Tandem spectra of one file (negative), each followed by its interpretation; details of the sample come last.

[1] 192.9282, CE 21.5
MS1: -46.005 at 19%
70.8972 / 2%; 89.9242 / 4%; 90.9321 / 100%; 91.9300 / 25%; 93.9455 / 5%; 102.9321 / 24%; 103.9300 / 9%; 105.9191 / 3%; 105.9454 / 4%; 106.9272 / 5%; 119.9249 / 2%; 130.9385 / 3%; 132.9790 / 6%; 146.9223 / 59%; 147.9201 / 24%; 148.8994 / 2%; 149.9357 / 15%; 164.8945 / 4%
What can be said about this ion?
Likely inorganic or metal-containing ion. Estimated probability 0.80. RT 10.2 min.

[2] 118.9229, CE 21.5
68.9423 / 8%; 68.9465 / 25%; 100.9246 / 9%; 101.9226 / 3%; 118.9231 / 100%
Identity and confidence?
Likely inorganic or metal-containing ion. A better scan would help confirm this. Estimated probability 0.78. The spectrum may be mixed. RT 10.2 min.

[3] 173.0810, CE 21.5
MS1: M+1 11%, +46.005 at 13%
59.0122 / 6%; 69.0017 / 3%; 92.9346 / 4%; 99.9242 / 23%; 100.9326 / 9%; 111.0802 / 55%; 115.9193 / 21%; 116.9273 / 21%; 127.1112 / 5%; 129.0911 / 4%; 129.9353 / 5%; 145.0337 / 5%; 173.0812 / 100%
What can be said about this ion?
Likely inorganic or metal-containing ion. A better scan would help confirm this. Estimated probability 0.78. RT 10.2 min.

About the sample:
Organism or sample type: Solanum lycopersicum
Instrument: Thermo Q Exactive Plus Orbitrap
Sample: method: C30 reversed phase, negative mode; strain: Moneymaker; treatment: hypoxia (48 h waterlogging); extract: isopropanol/chloroform/methanol lipid extraction; material: roots
Study: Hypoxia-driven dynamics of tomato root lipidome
